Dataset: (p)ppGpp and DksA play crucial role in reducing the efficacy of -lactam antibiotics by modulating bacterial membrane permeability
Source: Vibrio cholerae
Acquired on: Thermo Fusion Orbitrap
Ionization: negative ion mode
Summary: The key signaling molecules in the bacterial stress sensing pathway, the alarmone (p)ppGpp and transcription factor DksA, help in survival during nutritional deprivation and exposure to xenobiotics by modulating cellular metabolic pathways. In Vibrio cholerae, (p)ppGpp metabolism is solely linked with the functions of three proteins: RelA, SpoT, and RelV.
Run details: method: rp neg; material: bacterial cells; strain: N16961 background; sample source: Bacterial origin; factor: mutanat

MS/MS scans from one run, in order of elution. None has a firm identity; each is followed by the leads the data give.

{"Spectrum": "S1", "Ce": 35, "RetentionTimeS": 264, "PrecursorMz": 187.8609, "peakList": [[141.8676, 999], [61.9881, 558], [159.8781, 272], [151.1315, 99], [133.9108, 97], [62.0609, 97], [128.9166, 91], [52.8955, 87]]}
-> Likely inorganic or metal-containing ion. A better scan would help confirm this.

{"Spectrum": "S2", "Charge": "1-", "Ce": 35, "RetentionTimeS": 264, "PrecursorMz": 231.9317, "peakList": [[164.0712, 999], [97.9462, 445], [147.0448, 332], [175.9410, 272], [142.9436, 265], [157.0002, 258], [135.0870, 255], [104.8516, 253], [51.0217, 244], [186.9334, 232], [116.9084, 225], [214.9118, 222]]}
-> Likely inorganic or metal-containing ion. A better scan would help confirm this.

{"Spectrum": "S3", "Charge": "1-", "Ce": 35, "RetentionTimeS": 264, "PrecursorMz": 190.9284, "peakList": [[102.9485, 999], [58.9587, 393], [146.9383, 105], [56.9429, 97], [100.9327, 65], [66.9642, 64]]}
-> Likely inorganic or metal-containing ion.

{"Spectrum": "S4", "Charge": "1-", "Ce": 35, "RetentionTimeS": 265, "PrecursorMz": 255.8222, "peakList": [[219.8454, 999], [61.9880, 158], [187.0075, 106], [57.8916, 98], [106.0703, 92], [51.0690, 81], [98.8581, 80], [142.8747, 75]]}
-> Likely inorganic or metal-containing ion. A better scan would help confirm this.

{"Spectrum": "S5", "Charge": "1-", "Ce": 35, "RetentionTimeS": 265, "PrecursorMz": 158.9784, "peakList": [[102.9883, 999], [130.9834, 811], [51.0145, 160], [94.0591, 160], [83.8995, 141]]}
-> Likely magnesium adduct ion: MgC3H3O6-. A better scan would help confirm this.

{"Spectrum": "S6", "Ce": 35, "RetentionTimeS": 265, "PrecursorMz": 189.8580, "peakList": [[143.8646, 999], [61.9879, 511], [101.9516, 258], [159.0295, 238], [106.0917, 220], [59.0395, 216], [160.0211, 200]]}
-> Likely inorganic or metal-containing ion. A better scan would help confirm this.

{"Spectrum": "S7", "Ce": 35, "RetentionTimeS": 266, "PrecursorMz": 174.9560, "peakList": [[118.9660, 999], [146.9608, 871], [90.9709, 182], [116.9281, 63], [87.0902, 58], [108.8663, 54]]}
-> Likely calcium adduct ion: CaC3H3O6-.

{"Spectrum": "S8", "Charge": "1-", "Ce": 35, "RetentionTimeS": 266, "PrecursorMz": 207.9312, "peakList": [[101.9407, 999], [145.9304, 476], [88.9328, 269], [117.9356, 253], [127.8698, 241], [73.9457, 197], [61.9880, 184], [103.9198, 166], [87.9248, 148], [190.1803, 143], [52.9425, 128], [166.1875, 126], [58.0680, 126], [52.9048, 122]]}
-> Likely inorganic or metal-containing ion.

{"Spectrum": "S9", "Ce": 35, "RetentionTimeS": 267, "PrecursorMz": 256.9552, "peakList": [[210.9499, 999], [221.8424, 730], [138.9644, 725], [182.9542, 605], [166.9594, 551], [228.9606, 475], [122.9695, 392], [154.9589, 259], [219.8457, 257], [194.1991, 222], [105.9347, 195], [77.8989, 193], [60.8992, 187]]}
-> Likely inorganic or metal-containing ion.

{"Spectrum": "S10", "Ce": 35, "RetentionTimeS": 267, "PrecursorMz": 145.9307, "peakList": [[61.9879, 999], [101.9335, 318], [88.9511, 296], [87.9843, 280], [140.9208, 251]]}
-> Likely inorganic or metal-containing ion.

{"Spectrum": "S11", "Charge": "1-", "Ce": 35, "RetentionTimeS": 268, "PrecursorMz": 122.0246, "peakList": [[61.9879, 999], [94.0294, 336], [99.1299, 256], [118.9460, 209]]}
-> Best ion formula, uncertain: C6H4NO2-. A better scan would help confirm this. Some main peaks are unassigned, so the spectrum may be mixed.

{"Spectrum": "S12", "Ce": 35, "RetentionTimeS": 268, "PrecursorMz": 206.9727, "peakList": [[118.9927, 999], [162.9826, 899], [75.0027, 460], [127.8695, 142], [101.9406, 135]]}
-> Likely inorganic or metal-containing ion. A better scan would help confirm this.

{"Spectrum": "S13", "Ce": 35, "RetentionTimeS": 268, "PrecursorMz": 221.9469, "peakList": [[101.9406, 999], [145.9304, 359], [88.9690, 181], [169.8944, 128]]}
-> Likely metal adduct ion.

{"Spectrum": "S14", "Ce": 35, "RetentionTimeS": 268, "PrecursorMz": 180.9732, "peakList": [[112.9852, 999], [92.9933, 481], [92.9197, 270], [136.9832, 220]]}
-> Likely inorganic or metal-containing ion.

{"Spectrum": "S15", "Ce": 35, "RetentionTimeS": 269, "PrecursorMz": 112.9855, "peakList": [[68.9954, 999, "CF3- (loss of CO2)"]]}
-> [M-H]- of C2HF3O2, probably Trifluoroacetic acid, O=C(O)C(F)(F)F. A better scan would help confirm this.
Candidates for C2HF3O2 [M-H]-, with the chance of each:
- Trifluoroacetic acid, O=C(O)C(F)(F)F, p=0.76
- other, p=0.24

{"Spectrum": "S16", "Charge": "1-", "Ce": 35, "RetentionTimeS": 269, "PrecursorMz": 274.0935, "peakList": [[89.0241, 999, "C3H5O3-"], [274.0929, 633, "precursor"], [161.1998, 120], [95.0473, 118], [142.1062, 116], [96.0319, 111], [135.8372, 103], [218.0021, 101]]}
-> Likely formula C11H17NO7 ([M-H]-, ion C11H16NO7-). A better scan would help confirm this.
Candidates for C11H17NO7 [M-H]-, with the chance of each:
- CC(O)=NC1C2OCC(O2)C(O)C1OC(C)C(=O)O, p=0.39
- CC(=O)NC1C2COC(O2)C(O)C1OC(C)C(=O)O, p=0.06
- other, p=0.55
